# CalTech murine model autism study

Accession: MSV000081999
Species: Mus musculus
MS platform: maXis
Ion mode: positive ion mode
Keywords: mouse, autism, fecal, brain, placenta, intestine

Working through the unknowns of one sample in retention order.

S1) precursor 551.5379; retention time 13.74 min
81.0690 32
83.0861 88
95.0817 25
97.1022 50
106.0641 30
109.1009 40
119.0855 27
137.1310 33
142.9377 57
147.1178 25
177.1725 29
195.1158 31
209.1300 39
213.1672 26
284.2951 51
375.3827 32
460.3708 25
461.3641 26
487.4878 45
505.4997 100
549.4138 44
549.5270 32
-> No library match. No confident formula. By mass alone: 119.0855 C9H11+, 109.1009 C8H13+.

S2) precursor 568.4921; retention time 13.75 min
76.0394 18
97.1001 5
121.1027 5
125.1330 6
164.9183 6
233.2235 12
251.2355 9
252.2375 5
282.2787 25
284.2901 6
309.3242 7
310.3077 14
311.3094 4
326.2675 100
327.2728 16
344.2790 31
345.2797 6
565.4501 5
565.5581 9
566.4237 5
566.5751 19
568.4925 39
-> Likely formula C34H65NO5 ([M+H]+, ion C34H66NO5+). Class: Carboxylic acids and derivatives. This scan alone may not settle the call.
Peak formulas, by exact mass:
- m/z 568.4925 precursor
- m/z 344.2790 C19H38NO4+
- m/z 326.2675 C19H36NO3+
- m/z 282.2787 C18H36NO+
- m/z 251.2355 C17H31O+
- m/z 125.1330 C9H17+
- m/z 97.1001 C7H13+
- m/z 76.0394 C2H6NO2+
Structure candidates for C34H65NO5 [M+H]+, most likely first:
- CC(C)CCCCCCCCCCCC(=O)OC(CCCCCCCCCCCC(C)C)CC(=O)NCC(=O)O, p=30%
- CCCCCCCCCCCCCCC(CC(=O)NCC(=O)O)OC(=O)CCCCCCCCCCCC(C)C, p=6%
- none of these, p=64%

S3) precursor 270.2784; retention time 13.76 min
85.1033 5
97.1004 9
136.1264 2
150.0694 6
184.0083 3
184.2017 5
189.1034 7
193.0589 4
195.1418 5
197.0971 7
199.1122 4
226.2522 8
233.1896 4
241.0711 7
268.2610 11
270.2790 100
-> Ion formula probably C17H36NO+. This scan alone may not settle the call.

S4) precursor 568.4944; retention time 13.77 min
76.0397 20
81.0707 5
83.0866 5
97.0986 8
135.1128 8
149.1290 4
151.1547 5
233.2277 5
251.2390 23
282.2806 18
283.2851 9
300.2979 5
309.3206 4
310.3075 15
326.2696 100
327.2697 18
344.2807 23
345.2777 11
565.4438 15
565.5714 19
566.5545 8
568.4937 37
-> Ion formula probably C34H66NO5+. This scan alone may not settle the call.

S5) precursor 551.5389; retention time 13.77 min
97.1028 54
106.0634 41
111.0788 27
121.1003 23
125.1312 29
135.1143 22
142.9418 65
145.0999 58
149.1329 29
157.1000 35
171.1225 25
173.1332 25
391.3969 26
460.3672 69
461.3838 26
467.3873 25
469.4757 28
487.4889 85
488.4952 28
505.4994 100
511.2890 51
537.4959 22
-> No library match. No confident formula. By mass alone: 121.1003 C9H13+.

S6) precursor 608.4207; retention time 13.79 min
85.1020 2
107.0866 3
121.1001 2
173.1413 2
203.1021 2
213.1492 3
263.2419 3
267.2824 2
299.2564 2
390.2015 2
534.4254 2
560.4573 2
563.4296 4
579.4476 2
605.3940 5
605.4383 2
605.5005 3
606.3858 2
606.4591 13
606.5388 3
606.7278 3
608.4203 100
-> Ion formula probably C36H60NNaO3P+. Another ion of the same compound would help confirm this.

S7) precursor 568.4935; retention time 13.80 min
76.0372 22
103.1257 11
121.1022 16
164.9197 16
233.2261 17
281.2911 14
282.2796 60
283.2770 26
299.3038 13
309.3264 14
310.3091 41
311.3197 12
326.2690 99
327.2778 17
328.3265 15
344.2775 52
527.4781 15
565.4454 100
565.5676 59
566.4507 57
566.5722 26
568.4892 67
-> Ion formula probably C34H66NO5+.

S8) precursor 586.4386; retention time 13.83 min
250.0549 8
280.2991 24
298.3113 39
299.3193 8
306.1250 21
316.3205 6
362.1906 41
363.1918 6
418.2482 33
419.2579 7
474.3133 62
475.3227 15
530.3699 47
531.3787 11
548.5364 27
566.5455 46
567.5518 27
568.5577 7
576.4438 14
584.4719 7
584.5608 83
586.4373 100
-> Ion formula probably C36H61NO3P+. This scan alone may not settle the call.

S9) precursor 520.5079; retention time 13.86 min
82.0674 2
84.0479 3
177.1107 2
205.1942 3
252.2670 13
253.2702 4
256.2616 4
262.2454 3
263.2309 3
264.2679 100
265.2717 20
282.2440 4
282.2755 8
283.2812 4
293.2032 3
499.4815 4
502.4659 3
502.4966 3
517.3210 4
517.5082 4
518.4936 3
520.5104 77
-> Composition C34H66NO2+; not identified further. This scan alone may not settle the call.
Peak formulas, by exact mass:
- m/z 520.5104 precursor
- m/z 264.2679 C18H34N+
- m/z 252.2670 C17H34N+

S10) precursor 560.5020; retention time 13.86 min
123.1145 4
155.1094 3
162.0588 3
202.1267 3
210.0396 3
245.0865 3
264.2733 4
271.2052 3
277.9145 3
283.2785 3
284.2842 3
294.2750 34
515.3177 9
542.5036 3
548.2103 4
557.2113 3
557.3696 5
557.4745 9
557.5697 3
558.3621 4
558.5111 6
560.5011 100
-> Composition C34H67NNaO3+; not identified further. Another ion of the same compound would help confirm this.

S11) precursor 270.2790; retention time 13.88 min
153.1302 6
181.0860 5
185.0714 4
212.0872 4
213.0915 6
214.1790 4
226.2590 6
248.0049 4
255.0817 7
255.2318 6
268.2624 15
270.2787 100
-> Ion formula probably C17H36NO+.

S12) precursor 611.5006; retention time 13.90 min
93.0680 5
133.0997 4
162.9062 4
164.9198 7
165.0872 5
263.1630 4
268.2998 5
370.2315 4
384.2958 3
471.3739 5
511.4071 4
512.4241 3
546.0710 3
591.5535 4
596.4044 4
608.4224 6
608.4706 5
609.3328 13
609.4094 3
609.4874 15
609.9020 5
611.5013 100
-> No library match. No confident formula.

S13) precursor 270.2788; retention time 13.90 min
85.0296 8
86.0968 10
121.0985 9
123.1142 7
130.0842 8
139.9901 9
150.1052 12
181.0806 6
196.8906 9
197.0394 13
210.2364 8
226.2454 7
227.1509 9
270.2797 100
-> Ion formula probably C17H36NO+. This scan alone may not settle the call.

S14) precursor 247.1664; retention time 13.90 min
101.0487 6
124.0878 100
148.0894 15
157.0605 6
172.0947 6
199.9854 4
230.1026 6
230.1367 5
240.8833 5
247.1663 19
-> Ion formula probably C12H19N6+. This scan alone may not settle the call.

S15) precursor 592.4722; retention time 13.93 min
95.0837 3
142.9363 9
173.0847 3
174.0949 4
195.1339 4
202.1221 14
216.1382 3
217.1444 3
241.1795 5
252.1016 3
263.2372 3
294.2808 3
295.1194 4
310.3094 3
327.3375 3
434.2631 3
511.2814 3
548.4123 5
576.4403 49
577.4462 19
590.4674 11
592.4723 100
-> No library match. Ranked ion formulas (unconfirmed): C39H62NO3+, score 0.53. Top candidate: [M+H]+ of C39H61NO3. Assuming C39H62NO3+: peaks explained: 576.4403 C38H58NO3+, 310.3094 C20H40NO+, 252.1016 C16H14NO2+, 241.1795 C14H25O3+, 216.1382 C14H18NO+, 202.1221 C13H16NO+.

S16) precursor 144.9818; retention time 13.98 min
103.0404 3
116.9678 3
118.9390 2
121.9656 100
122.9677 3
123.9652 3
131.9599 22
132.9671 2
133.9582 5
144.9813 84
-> Likely inorganic or metal-containing ion.

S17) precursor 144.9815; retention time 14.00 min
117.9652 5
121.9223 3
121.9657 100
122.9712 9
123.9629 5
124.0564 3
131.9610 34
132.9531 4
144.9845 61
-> Likely inorganic or metal-containing ion.

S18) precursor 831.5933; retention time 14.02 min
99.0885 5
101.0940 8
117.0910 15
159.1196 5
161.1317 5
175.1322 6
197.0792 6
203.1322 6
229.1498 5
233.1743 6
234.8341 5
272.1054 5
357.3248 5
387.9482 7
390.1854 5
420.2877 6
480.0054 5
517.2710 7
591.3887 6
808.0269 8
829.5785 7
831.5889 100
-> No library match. No confident formula. By mass alone: 161.1317 C12H17+, 117.0910 C6H13O2+.

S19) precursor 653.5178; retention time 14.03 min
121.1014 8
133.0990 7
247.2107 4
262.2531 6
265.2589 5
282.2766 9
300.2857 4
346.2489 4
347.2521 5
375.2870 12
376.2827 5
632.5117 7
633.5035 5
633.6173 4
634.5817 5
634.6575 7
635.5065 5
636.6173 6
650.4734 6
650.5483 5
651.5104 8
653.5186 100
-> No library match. No confident formula. Neutral losses: H2O to 635.5065. By mass alone: 121.1014 C9H13+.

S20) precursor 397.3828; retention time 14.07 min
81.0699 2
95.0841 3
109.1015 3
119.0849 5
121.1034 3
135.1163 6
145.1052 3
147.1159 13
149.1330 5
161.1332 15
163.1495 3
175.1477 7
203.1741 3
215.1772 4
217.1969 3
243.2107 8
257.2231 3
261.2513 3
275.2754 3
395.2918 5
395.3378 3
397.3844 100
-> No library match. No confident formula. By mass alone: 147.1159 C11H15+, 135.1163 C10H15+, 119.0849 C9H11+, 81.0699 C6H9+.

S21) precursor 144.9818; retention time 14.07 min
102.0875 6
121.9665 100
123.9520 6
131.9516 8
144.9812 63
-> Likely inorganic or metal-containing ion.

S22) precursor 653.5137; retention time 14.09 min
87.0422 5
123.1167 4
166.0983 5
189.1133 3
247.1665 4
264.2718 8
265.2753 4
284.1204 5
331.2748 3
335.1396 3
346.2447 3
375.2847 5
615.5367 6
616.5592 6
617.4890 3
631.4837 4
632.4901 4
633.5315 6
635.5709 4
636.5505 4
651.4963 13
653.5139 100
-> Ion formula probably C42H69O5+. The call may need more than this one scan.
